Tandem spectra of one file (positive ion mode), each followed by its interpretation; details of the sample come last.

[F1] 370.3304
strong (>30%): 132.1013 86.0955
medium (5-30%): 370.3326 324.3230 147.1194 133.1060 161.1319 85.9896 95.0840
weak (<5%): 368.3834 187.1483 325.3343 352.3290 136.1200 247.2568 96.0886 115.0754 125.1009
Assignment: Losses from the precursor: CH2O2 to 324.3230. Composition C22H44NO3+; not identified further. A better scan would help confirm this. tR 7.5 min.

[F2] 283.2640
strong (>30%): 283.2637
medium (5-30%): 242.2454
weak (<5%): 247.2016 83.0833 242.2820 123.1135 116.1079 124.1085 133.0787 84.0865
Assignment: Composition C18H35O2+; not identified further. A better scan would help confirm this. tR 7.5 min.

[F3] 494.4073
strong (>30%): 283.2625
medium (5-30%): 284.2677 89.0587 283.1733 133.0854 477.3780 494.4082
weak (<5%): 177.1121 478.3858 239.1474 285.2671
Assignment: Main product ions: 477.3780 C26H53O7+, 283.1733 C12H27O7+. Composition C26H56NO7+; not identified further. Some main peaks are unassigned, so the spectrum may be mixed. tR 7.6 min.

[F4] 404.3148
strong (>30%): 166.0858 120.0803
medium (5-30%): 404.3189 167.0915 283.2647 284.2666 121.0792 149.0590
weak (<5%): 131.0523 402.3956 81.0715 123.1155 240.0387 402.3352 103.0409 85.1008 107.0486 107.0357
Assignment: [M+H]+ of C25H41NO3; probably Phe-C16:0, CCCCCCCCCCCCCCCC(=O)NC(Cc1ccccc1)C(=O)O or a near isomer. tR 7.5 min.
Candidates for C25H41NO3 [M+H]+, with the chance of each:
Phe-C16:0, CCCCCCCCCCCCCCCC(=O)NC(Cc1ccccc1)C(=O)O 0.86
none of these 0.14

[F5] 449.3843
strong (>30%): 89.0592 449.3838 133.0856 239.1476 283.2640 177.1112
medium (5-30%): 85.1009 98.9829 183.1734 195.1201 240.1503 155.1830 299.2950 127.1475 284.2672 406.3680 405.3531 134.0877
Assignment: Peaks explained: 239.1476 C10H23O6+, 183.1734 C12H23O+, 127.1475 C9H19+, 85.1009 C6H13+. [M+H]+ of C25H52O6; a weak lead is CCCCCCCCCCCCCCCOCCOCCOCCOCCOCCO or something close to it. tR 7.6 min.
Candidates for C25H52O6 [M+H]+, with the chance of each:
CCCCCCCCCCCCCCCOCCOCCOCCOCCOCCO 0.40
none of these 0.60

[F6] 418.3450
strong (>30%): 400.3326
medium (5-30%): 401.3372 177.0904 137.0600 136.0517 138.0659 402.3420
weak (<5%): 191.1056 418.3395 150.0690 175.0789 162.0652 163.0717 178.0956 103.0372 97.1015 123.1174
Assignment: Losses from the precursor: H2O to 400.3326. Formula candidates: C23H49NO3P+ 0.12. tR 7.6 min.

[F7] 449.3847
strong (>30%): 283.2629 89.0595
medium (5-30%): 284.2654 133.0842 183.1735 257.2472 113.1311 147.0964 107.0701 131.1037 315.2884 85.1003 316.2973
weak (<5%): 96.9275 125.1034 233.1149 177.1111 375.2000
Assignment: Best ion formula, uncertain: C25H53O6+. A better scan would help confirm this. Some main peaks are unassigned, so the spectrum may be mixed. tR 7.5 min.

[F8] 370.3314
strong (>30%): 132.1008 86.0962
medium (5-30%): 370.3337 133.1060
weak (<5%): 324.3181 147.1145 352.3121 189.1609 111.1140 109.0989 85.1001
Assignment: Composition C22H44NO3+; not identified further. A better scan would help confirm this. tR 7.5 min.

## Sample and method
Source: Homo sapiens
MS platform: maXis impact HD
Sample: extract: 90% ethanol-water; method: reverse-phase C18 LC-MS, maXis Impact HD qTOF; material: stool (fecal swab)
Study: American Gut Phase 1 - Metabolomics
